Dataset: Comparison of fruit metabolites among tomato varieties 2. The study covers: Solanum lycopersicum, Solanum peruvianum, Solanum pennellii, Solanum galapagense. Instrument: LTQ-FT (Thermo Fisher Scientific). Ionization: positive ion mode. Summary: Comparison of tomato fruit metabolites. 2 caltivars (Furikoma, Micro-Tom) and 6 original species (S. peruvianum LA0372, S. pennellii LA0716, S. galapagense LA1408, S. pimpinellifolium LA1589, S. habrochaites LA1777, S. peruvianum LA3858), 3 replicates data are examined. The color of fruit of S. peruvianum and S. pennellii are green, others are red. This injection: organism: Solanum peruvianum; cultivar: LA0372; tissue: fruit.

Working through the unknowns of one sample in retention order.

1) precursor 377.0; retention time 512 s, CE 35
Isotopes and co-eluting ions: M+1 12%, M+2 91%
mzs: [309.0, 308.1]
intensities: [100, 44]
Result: Likely inorganic or metal-containing ion. This scan alone may not settle the call. Estimated probability 0.78.

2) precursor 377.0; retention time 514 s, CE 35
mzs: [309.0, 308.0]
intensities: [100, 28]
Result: Likely inorganic or metal-containing ion. This scan alone may not settle the call. Estimated probability 0.78.

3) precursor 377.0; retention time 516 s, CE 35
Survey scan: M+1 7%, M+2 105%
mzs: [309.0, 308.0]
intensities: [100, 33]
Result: Likely inorganic or metal-containing ion. This scan alone may not settle the call. Estimated probability 0.78.

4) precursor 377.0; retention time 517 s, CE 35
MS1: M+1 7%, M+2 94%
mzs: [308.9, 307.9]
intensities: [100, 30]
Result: Likely inorganic or metal-containing ion. This scan alone may not settle the call. Estimated probability 0.78.

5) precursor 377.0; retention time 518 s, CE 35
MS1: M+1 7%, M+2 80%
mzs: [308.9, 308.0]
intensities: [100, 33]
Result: Likely inorganic or metal-containing ion. This scan alone may not settle the call. Estimated probability 0.78.

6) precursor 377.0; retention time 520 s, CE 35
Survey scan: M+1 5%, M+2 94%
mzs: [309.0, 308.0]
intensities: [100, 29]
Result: Likely inorganic or metal-containing ion. This scan alone may not settle the call. Estimated probability 0.78.

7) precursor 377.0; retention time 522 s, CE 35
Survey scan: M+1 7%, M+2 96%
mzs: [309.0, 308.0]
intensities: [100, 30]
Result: Likely inorganic or metal-containing ion. This scan alone may not settle the call. Estimated probability 0.78.

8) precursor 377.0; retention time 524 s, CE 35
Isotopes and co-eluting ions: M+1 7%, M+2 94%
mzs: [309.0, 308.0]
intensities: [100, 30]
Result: Likely inorganic or metal-containing ion. This scan alone may not settle the call. Estimated probability 0.78.

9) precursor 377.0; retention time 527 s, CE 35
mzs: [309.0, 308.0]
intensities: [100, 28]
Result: Likely inorganic or metal-containing ion. This scan alone may not settle the call. Estimated probability 0.78.

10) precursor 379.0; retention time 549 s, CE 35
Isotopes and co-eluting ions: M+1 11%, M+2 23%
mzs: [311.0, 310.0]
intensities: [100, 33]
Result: Likely inorganic or metal-containing ion. This scan alone may not settle the call. Estimated probability 0.78.

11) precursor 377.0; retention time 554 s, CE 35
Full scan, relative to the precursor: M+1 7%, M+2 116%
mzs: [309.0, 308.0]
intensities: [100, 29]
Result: Likely inorganic or metal-containing ion. This scan alone may not settle the call. Estimated probability 0.78.

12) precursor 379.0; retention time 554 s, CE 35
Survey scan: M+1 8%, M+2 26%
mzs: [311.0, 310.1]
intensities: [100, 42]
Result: Likely inorganic or metal-containing ion. This scan alone may not settle the call. Estimated probability 0.78.

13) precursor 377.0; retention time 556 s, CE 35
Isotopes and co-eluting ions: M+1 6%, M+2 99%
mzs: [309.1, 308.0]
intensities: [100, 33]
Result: Likely inorganic or metal-containing ion. This scan alone may not settle the call. Estimated probability 0.78.

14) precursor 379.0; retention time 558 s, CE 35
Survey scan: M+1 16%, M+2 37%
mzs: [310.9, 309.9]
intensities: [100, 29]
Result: Likely inorganic or metal-containing ion. This scan alone may not settle the call. Estimated probability 0.78.

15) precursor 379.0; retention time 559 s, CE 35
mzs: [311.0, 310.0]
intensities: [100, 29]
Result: Likely inorganic or metal-containing ion. This scan alone may not settle the call. Estimated probability 0.78.
